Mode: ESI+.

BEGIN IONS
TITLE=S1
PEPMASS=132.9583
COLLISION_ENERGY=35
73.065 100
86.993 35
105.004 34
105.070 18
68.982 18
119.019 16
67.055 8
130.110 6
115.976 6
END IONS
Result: Not annotated. The spectrum may be mixed. Retention time: 4.7 min.

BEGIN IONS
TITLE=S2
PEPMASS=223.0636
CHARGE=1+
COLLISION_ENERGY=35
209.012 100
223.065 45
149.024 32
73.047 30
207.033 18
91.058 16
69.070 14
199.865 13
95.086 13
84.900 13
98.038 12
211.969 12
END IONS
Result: Reads as metal adduct ion. Confidence 0.55. Retention time: 4.7 min.

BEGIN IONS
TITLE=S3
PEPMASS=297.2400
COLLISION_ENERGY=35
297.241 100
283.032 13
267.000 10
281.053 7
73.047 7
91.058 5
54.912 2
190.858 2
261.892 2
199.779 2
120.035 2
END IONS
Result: Ion formula C16H34NaO3+; adduct and structure open. Another ion of the same compound would help confirm this. Retention time: 4.7 min.

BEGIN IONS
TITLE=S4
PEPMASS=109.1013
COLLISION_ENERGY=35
67.055 100 C5H7+ (C3H6 lost)
59.001 41
END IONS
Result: Ion formula C8H13+; adduct and structure open. This scan alone may not settle the call. Confidence 0.98. Retention time: 4.7 min.

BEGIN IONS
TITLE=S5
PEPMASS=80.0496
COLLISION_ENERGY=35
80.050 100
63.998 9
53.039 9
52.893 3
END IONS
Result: Tentative composition C5H6N+. Retention time: 4.7 min.

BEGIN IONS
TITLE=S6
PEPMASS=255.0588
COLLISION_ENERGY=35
255.059 100 precursor
69.070 53 C5H9+ (C3H3N2NaO6 lost)
57.070 35 C4H9+ (C4H3N2NaO6 lost)
81.070 35 C6H9+ (C2H3N2NaO6 lost)
225.043 32
55.055 31 C4H7+
83.086 26 C6H11+ (C2HN2NaO6 lost)
93.070 24 C7H9+ (CH3N2NaO6 lost)
95.086 21 C7H11+ (CHN2NaO6 lost)
71.086 20 C5H11+ (C3HN2NaO6 lost)
54.929 20
207.812 19
53.950 18
208.012 17
93.915 17
END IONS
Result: [M+Na]+ of C8H12N2O6; best candidate, uncertain: CC(NC(=O)C(=O)NC(C)C(=O)O)C(=O)O. Another ion of the same compound would help confirm this. Confidence 0.59. Retention time: 4.7 min.

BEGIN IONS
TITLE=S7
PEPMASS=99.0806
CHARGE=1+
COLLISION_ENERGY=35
81.070 100 C6H9+ (H2O lost)
79.054 60
99.081 36 precursor
73.079 16
END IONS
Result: Ion C6H11O+, likely [M+H]+ of C6H10O; structure open. Confidence 0.71. Retention time: 4.7 min.
Ranked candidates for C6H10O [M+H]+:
Cyclohexanone, O=C1CCCCC1, p=33%
spiro[2.3]hexan-6-ol, OC1CCC12CC2, p=5%
5-methyl-4-oxaspiro[2.3]hexane, CC1CC2(CC2)O1, p=3%
something else, p=59%

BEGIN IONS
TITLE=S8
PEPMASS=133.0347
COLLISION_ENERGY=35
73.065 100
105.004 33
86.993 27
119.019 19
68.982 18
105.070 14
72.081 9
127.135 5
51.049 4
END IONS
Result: Reads as magnesium adduct ion (MgC3H9O4+). Confidence 0.97. The spectrum may be mixed. Retention time: 4.7 min.

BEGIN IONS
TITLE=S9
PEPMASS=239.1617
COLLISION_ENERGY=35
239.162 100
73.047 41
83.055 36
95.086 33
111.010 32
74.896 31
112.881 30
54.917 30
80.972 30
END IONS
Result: Reads as siloxane background ion. This scan alone may not settle the call. Confidence 0.93. The spectrum may be mixed. Retention time: 4.7 min.

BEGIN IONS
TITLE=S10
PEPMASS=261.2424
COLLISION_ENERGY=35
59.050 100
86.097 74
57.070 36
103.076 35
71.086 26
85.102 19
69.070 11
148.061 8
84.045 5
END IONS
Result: Low-mass fragments fit 103.076 C5H11O2+, 85.102 C6H13+, 71.086 C5H11+, 59.050 C3H7O+, 57.070 C4H9+. Retention time: 4.7 min.

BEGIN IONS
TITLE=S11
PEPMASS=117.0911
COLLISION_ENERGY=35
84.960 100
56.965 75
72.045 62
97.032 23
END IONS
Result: Ion C6H13O2+, likely [M+H]+ of C6H12O2; structure open. Much of the strong signal is not assigned to this ion. The spectrum may be mixed. Retention time: 4.7 min.

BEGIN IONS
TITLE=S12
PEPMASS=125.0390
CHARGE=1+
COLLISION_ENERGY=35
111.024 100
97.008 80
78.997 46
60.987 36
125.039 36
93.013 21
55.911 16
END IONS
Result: Reads as aluminium adduct ion (AlC2H10O4+). Confidence 0.86. The spectrum may be mixed. Retention time: 4.7 min.

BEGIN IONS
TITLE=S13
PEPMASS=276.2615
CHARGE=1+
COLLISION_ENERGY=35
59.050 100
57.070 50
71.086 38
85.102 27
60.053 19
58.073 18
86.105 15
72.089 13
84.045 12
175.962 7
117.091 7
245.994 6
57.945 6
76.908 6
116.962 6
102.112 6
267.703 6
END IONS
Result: Ion C16H35O3+, likely [M+H]+ of C16H34O3; structure open. What was isolated is the M+1 isotope of that ion. Confidence 0.92. Retention time: 4.7 min.

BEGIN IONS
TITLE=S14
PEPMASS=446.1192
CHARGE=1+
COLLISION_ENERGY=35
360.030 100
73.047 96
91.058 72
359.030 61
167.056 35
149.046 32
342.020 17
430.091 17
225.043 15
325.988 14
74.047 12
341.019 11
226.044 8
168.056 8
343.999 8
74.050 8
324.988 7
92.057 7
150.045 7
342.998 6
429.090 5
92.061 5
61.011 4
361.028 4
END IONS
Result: Reads as siloxane background ion. Confidence 0.95. Retention time: 4.7 min.

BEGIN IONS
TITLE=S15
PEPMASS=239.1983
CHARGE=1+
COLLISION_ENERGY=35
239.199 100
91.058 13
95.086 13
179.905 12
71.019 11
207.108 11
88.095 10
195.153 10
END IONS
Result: Reads as siloxane background ion. This scan alone may not settle the call. Confidence 0.93. Retention time: 4.7 min.

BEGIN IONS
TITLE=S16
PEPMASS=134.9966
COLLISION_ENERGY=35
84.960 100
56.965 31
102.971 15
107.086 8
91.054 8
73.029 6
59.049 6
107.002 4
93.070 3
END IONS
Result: Reads as calcium adduct ion (CaC2H7O4+). Confidence 0.78. The spectrum may be mixed. Retention time: 4.7 min.

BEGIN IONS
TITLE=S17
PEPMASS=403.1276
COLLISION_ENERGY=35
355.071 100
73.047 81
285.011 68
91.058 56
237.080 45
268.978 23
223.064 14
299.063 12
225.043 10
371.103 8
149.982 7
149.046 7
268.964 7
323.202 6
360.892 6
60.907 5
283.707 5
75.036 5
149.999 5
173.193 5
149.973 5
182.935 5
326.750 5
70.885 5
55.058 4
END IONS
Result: Reads as siloxane background ion. Confidence 0.95. Retention time: 4.7 min.

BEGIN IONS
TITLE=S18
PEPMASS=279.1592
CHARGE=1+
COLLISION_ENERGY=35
149.024 100 C8H5O3+ (C8H18O lost)
57.070 11 C4H9+
219.058 6
121.029 5 C7H5O2+ (C9H18O2 lost)
END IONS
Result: [M+H]+ of C16H22O4; probably Dibutyl phthalate, CCCCOC(=O)c1ccccc1C(=O)OCCCC or a near isomer. Likely class: Benzene and substituted derivatives. Confidence 0.82. Retention time: 4.7 min.
Ranked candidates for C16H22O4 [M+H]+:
Dibutyl phthalate, CCCCOC(=O)c1ccccc1C(=O)OCCCC, p=82%
Diisobutyl phthalate, CC(C)COC(=O)c1ccccc1C(=O)OCC(C)C, p=6%
something else, p=12%

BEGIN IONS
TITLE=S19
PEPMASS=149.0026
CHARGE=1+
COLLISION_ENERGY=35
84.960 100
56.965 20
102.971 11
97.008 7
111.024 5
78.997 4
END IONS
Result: Reads as calcium adduct ion (CaC5H5N2O+). Confidence 0.70. Retention time: 4.7 min.

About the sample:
Organism or sample type: Vibrio cholerae
MS platform: Thermo Fusion Orbitrap
Method: rp pos
Strain: N16961 background
Material: bacterial cells
Run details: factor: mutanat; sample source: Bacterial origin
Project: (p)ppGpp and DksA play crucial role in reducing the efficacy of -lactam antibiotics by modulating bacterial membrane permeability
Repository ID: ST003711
